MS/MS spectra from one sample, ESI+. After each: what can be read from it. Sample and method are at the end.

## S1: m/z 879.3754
major [>40%]:
177.054 [C10H9O3+] 615.232 439.184 [C24H27N2O6+]
moderate [10-40%]:
616.235 323.091 411.190 440.189
minor [<10%]:
587.235 879.372 [precursor] 178.056 617.242 145.029 [C9H5O2+] 248.124 265.153 [C14H21N2O3+]
Annotation?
C48H55N4O12+; most likely C48H54N4O12 as [M+H]+. No structure assigned. Observed at 279 s.

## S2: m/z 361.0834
major [>40%]:
228.046 [C13H10NOS+]
moderate [10-40%]:
229.049 182.057 [C9H10O4+•]
minor [<10%]:
230.040 194.059 [C13H8NO+] 167.069 [C9H11O3+] 195.070 110.071 142.076 143.095 212.125 186.080 183.065 157.059
Best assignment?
C17H17N2O5S+; most likely C17H16N2O5S as [M+H]+. No structure assigned. Observed at 278 s.

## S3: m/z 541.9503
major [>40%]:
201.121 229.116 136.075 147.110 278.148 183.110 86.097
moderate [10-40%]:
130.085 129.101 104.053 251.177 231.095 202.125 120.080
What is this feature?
Small ions: 86.097 C5H12N+. Commonly read as 86.097 (leucine or isoleucine immonium), though other structures fit. No confident formula. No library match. Observed at 282 s.

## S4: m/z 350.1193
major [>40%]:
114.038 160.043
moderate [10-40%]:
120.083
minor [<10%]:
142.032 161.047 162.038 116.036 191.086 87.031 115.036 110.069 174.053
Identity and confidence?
Ion formula probably C16H20N3O4S+. A better scan would help confirm this. Observed at 215 s.

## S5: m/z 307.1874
major [>40%]:
151.074 [C9H11O2+]
moderate [10-40%]:
123.081 152.078 95.087
minor [<10%]:
177.093 161.060 145.097 105.070 [C8H9+] 189.089 [C12H13O2+] 175.075 91.054 173.092 108.050 107.086
What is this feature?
C18H27O4+; most likely C18H26O4 as [M+H]+. No structure assigned. A better scan would help confirm this. Observed at 285 s.
Candidates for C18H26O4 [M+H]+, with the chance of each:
  5'-Carboxy-gamma-chromanol, Cc1c(O)cc2c(c1C)OC(C)(CCCC(C)C(=O)O)CC2, p=0.28
  not listed, p=0.72

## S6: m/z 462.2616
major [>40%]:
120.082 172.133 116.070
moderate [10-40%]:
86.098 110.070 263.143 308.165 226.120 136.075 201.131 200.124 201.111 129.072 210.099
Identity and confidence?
Small ions: 116.070 C5H10NO2+. No confident formula. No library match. Observed at 256 s.

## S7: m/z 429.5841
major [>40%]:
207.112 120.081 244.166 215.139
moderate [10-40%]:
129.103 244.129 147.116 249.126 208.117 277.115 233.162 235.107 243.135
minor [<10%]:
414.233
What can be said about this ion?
Small ions: 147.116 C11H15+. No confident formula. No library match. Observed at 258 s.

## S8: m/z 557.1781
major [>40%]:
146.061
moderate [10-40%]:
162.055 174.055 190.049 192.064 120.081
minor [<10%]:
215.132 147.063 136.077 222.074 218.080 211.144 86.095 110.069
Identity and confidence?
Small ions: 86.095 C5H12N+. No confident formula. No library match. Observed at 257 s.

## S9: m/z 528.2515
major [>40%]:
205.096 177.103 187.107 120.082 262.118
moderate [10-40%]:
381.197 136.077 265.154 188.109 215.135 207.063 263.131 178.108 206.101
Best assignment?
No confident formula. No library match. Observed at 246 s.

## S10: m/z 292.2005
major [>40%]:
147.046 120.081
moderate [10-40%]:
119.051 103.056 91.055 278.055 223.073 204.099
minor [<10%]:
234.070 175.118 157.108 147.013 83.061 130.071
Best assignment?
The ion is C16H26N3O2+. A better scan would help confirm this. Observed at 225 s.

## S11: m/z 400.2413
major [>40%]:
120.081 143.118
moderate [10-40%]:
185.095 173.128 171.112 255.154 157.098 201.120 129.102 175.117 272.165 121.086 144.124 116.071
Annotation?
Small ions: 129.102 C6H13N2O+, 116.071 C5H10NO2+. No confident formula. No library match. Observed at 243 s.

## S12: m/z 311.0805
major [>40%]:
156.077 108.045
moderate [10-40%]:
173.059 154.062 [C8H10O3+•] 92.052 [C3H10NS+] 156.012 141.053 [C7H9O3+] 245.103 [C12H13N4O2+ (loss of H2O2S)]
minor [<10%]:
127.048 [C5H7N2O2+] 157.078 230.080 218.025 [C11H8NO2S+ (loss of CH7N3O2)] 172.057 110.037
Which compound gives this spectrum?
[M+H]+ of C12H14N4O4S, probably Sulfadimethoxine, COc1cc(NS(=O)(=O)c2ccc(N)cc2)nc(OC)n1. Likely class: Benzene and substituted derivatives. Observed at 255 s.
Candidates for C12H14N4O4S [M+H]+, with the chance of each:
  Sulfadimethoxine, COc1cc(NS(=O)(=O)c2ccc(N)cc2)nc(OC)n1, p=0.76
  sulphamoprine, COc1cc(OC)nc(NS(=O)(=O)c2ccc(N)cc2)n1, p=0.09
  Sulfadoxine, COc1ncnc(NS(=O)(=O)c2ccc(N)cc2)c1OC, p=0.05
  not listed, p=0.10

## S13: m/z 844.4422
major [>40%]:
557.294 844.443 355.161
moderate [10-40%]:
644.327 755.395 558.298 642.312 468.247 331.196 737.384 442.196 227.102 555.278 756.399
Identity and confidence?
Ion formula probably C36H62N9O14+. Observed at 209 s.

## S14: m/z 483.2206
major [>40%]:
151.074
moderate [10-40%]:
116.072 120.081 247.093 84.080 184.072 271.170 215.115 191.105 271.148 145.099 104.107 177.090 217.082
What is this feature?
Small ions: 104.107 C5H14NO+, 84.080 C5H10N+. Commonly read as 84.080 (lysine or pipecolate immonium), though other structures fit. No confident formula. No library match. Observed at 288 s.

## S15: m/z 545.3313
major [>40%]:
176.107 [C11H14NO+]
moderate [10-40%]:
289.190 [C17H25N2O2+] 177.108
minor [<10%]:
317.188 290.197 229.154 [C11H21N2O3+] 120.080 116.071 86.097 430.268 199.181 227.175 213.087 110.072
What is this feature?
C29H45N4O6+; most likely C29H44N4O6 as [M+H]+. No structure assigned. Observed at 262 s.

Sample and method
Source: Mus musculus
Instrument: maXis
Health: healthy
Background: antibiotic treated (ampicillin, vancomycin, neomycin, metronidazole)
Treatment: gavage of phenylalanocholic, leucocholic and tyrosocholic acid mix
Extract: methanol-water (7:3)
Method: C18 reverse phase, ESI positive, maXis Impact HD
Material: caecum
Title: Antibiotic Mice All Tissue
Keywords: Antibiotics, Bile Acids, Mice tissue
